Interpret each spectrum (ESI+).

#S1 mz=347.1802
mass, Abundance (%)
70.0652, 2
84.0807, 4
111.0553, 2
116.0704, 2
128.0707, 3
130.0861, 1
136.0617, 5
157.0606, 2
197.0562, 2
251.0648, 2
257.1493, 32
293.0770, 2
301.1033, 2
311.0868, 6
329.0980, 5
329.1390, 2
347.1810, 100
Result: Ranked ion formulas (unconfirmed): C15H27N2O7+, score 0.68. If right, neutral C15H26N2O7, [M+H]+. Under C15H27N2O7+: assigned ions: 257.1493 C12H21N2O4+, 157.0606 C6H9N2O3+, 130.0861 C6H12NO2+, 128.0707 C6H10NO2+, 116.0704 C5H10NO2+, 111.0553 C5H7N2O+, 84.0807 C5H10N+, 70.0652 C4H8N+. Eluted at 0.7 min.

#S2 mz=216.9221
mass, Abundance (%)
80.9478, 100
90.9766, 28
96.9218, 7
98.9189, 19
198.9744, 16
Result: Probably not a sample metabolite as such: salt cluster ion, C2O2ClF3Na3+. Eluted at 0.6 min.

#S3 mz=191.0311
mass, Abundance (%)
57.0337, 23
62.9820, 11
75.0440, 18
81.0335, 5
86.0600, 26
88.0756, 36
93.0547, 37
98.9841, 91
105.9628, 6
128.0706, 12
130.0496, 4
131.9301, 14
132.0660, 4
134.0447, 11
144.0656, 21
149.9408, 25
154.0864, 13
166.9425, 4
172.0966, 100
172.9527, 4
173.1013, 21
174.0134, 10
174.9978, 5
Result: Best ion formula, uncertain: C3H12O7P+. Another ion of the same compound would help confirm this. Eluted at 0.6 min.

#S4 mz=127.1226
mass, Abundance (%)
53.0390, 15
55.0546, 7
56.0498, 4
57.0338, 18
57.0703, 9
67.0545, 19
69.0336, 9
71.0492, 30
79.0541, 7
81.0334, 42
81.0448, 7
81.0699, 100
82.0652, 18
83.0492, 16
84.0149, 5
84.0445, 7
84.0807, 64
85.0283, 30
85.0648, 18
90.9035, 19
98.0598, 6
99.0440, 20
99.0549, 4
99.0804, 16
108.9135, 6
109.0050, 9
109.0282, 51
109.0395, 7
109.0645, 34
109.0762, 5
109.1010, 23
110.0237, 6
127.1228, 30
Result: The ion is C7H15N2+. This scan alone may not settle the call. Eluted at 0.6 min.

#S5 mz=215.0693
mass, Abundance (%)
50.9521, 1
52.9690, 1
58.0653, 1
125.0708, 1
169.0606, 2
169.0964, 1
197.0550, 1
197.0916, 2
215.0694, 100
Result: Best ion formula, uncertain: C13H11O3+. Eluted at 0.7 min.

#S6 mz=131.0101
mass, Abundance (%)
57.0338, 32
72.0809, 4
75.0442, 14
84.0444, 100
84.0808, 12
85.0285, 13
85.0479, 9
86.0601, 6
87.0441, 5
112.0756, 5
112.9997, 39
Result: Neutral losses: H2O to 112.9997. Eluted at 0.6 min.

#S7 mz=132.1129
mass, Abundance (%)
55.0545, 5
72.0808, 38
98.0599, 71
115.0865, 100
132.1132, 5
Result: [M+H]+ of C5H13N3O; best candidate, uncertain: N-carbamoylputrescine, NCCCCNC(N)=O. Likely class: Carboximidic acids and derivatives. Eluted at 0.7 min.
Peak assignments: 132.1132: precursor; 115.0865: C5H11N2O+; 72.0808: C4H10N+; 55.0545: C4H7+
Structure candidates for C5H13N3O [M+H]+, most likely first: 0.69 N-carbamoylputrescine, NCCCCNC(N)=O; 0.31 something else

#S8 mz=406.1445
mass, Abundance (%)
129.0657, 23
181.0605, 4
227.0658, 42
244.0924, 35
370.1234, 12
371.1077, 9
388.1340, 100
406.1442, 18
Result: Best ion formula, uncertain: C15H24N3O10+. Eluted at 0.7 min.
Peak assignments: 406.1442: precursor; 388.1340: C15H22N3O9+; 371.1077: C15H19N2O9+; 370.1234: C15H20N3O8+; 244.0924: C9H14N3O5+; 227.0658: C9H11N2O5+; 181.0605: C8H9N2O3+; 129.0657: C5H9N2O2+

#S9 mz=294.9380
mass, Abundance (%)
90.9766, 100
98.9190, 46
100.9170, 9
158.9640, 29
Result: Likely inorganic or metal-containing ion. Eluted at 0.6 min.

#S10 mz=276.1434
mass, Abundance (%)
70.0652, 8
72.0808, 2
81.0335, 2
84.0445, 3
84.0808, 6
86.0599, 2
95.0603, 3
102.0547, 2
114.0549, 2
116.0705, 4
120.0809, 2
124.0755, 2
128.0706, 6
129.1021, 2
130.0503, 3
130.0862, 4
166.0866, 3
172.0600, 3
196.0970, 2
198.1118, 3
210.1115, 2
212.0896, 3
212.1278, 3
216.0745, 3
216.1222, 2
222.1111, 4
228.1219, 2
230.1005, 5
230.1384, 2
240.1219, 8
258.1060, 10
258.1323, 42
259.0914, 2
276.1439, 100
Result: Best ion formula, uncertain: C12H22NO6+. This scan alone may not settle the call. Eluted at 0.7 min.

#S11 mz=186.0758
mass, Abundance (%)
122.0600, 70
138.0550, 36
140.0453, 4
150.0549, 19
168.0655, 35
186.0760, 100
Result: Ion C8H12NO4+, likely [M+H]+ of C8H11NO4; structure open. Eluted at 0.7 min.
Peak assignments: 186.0760: precursor; 168.0655: C8H10NO3+; 150.0549: C8H8NO2+; 138.0550: C7H8NO2+; 122.0600: C7H8NO+

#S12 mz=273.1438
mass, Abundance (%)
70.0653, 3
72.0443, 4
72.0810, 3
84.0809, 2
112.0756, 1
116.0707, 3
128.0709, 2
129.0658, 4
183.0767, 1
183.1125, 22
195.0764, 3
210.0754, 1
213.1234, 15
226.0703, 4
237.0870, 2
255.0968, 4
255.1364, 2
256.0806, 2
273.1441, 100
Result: Best ion formula, uncertain: C12H21N2O5+. Another ion of the same compound would help confirm this. Eluted at 0.7 min.
Peak assignments: 273.1441: precursor; 213.1234: C10H17N2O3+; 210.0754: C10H12NO4+; 195.0764: C9H11N2O3+; 183.1125: C9H15N2O2+; 183.0767: C8H11N2O3+; 129.0658: C5H9N2O2+; 128.0709: C6H10NO2+; 116.0707: C5H10NO2+; 112.0756: C6H10NO+; 84.0809: C5H10N+; 72.0810: C4H10N+; 72.0443: C3H6NO+; 70.0653: C4H8N+

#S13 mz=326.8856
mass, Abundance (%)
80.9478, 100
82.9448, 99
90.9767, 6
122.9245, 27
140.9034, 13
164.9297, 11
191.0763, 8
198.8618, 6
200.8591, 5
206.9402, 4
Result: Likely inorganic or metal-containing ion. Eluted at 0.6 min.

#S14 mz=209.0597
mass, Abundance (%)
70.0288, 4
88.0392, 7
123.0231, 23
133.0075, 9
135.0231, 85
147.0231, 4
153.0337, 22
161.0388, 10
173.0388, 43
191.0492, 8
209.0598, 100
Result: Probably not a sample metabolite as such: calcium adduct ion, CaC8H13N2O2+. This scan alone may not settle the call. Eluted at 0.7 min.

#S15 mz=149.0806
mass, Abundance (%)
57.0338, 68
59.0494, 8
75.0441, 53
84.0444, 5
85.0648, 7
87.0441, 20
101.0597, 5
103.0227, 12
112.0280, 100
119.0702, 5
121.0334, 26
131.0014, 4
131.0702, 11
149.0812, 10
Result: The ion is C6H13O4+. Eluted at 0.7 min.
Peak assignments: 149.0812: precursor; 131.0702: C6H11O3+; 119.0702: C5H11O3+; 101.0597: C5H9O2+; 87.0441: C4H7O2+; 85.0648: C5H9O+; 75.0441: C3H7O2+; 59.0494: C3H7O+; 57.0338: C3H5O+

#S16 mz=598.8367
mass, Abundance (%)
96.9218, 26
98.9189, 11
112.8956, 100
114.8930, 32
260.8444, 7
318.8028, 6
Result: Likely inorganic or metal-containing ion. Eluted at 0.6 min.

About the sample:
Organism: Equus quagga boehmi
Acquired on: Q Exactive
Sample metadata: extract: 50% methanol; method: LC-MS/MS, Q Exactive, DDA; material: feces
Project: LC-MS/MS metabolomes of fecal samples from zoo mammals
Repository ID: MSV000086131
